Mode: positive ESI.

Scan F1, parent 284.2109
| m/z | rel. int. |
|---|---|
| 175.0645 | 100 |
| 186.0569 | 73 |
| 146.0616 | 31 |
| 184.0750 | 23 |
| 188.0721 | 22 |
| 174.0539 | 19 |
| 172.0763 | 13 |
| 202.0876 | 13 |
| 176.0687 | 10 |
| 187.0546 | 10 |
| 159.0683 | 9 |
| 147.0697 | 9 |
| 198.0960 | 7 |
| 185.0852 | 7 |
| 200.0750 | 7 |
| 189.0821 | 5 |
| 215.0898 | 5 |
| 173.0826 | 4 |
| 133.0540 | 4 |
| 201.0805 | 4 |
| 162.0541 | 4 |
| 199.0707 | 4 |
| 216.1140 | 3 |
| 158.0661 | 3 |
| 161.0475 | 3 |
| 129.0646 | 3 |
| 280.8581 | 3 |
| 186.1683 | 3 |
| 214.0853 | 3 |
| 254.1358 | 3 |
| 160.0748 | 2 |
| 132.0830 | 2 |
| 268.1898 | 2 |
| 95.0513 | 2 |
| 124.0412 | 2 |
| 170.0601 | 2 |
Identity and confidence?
Reads as calcium adduct ion (CaC14H32N2O+). This scan alone may not settle the call. Retention time: 276 s.

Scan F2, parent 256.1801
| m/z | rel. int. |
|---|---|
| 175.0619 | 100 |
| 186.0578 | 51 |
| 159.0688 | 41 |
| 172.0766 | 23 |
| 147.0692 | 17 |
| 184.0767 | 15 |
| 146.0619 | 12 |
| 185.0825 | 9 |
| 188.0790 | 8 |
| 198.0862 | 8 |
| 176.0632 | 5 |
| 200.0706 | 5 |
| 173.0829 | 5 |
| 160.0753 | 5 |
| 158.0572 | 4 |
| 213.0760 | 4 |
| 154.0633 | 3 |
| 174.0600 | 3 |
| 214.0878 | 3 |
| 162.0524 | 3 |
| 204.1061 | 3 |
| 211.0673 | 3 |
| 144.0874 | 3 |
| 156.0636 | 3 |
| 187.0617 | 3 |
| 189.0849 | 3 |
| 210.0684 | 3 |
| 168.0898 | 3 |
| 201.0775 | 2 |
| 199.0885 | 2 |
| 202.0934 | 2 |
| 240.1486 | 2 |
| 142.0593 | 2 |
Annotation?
Reads as calcium adduct ion (CaC12H28N2O+). This scan alone may not settle the call. Retention time: 250 s.

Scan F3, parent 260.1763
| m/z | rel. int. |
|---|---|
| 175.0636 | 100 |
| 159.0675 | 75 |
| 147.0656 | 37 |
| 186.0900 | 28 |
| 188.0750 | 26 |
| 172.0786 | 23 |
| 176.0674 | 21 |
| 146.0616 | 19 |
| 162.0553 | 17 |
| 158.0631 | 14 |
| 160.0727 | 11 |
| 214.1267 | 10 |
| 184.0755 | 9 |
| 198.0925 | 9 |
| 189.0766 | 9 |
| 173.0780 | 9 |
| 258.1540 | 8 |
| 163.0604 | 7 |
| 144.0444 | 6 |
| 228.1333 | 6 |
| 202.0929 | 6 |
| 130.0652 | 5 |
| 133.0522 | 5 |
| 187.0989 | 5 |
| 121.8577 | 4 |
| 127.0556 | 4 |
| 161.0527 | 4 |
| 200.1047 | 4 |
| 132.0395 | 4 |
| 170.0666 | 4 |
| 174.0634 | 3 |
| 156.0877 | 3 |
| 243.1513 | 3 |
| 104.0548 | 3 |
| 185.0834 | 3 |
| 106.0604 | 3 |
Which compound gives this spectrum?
Reads as calcium adduct ion (CaC15H26N+). Retention time: 210 s.

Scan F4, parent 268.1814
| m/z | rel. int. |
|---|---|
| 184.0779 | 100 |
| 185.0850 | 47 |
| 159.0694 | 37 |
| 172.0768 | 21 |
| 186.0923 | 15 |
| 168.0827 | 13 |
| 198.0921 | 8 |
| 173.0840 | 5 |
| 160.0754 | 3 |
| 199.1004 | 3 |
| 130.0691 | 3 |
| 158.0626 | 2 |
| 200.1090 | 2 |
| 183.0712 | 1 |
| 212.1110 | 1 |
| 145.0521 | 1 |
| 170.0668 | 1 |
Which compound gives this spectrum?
Reads as calcium adduct ion (CaC13H28N2O+). Retention time: 262 s.

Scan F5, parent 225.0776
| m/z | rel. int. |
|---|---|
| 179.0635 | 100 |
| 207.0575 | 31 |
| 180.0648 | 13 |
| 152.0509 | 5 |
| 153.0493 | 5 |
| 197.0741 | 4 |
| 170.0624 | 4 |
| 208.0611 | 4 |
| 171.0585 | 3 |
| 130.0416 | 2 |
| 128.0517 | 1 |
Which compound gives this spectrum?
Tentative composition C12H9N4O+. Some main peaks are unassigned, so the spectrum may be mixed. Retention time: 205 s.

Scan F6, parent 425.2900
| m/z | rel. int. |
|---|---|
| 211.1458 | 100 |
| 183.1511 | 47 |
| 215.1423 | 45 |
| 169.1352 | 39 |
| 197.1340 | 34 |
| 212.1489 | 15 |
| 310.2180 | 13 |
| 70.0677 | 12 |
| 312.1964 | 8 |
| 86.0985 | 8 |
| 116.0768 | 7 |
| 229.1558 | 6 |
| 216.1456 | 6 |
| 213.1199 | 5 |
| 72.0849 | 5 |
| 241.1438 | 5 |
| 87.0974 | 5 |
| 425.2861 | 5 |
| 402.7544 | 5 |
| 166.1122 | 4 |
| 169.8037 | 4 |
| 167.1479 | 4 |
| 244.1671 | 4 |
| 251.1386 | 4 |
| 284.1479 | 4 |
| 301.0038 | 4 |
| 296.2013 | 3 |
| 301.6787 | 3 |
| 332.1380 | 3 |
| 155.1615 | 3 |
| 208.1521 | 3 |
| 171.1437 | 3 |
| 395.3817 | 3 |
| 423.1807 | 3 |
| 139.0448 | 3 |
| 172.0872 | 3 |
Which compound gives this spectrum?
Tentative composition C24H41O6+. The call may need more than this one scan. Retention time: 146 s.
Annotated peaks: 197.1340: C15H17+; 211.1458: C16H19+; 215.1423: C15H19O+; 241.1438: C13H21O4+; 425.2861: precursor

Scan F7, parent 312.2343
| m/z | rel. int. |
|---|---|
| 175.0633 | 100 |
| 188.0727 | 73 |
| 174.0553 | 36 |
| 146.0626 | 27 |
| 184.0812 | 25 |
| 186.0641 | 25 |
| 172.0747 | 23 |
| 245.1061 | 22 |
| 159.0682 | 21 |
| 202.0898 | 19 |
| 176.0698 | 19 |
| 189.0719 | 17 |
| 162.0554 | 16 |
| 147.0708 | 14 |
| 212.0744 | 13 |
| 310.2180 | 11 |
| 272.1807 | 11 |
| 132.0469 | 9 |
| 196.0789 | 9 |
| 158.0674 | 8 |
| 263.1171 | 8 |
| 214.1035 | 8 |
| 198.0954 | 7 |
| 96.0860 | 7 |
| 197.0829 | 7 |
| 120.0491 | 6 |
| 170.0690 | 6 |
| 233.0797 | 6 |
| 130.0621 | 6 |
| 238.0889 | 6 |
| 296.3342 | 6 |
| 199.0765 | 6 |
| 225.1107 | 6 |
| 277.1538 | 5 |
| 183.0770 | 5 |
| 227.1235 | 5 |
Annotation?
Tentative composition C21H30NO+. This scan alone may not settle the call. Some main peaks are unassigned, so the spectrum may be mixed. Retention time: 304 s.

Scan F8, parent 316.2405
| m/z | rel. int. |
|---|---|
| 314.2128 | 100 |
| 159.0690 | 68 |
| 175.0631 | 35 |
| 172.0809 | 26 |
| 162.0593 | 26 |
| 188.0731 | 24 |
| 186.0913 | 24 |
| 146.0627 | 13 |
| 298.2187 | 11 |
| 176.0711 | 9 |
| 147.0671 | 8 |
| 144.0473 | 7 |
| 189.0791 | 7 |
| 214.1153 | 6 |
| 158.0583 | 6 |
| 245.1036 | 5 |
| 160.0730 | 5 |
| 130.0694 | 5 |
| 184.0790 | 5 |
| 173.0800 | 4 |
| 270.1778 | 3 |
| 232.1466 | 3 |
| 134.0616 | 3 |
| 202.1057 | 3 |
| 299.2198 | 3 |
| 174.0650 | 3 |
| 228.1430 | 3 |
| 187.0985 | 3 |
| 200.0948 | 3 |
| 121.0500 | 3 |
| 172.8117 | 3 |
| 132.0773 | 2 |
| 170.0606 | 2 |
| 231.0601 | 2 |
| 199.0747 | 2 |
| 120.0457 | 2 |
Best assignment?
Reads as calcium adduct ion (CaC15H36N2O2+). This scan alone may not settle the call. Retention time: 305 s.

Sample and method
Source: Pseudomonas aeruginosa
Instrument: microTOF LC
Study design: A full P. aeruginosa PA14 transposon mutant library was grown in plates and extracted with ethyl acetate/methanol. Extracts were analyzed by LC-MS/MS to link individual gene disruptions to changes in metabolite production.
Preparation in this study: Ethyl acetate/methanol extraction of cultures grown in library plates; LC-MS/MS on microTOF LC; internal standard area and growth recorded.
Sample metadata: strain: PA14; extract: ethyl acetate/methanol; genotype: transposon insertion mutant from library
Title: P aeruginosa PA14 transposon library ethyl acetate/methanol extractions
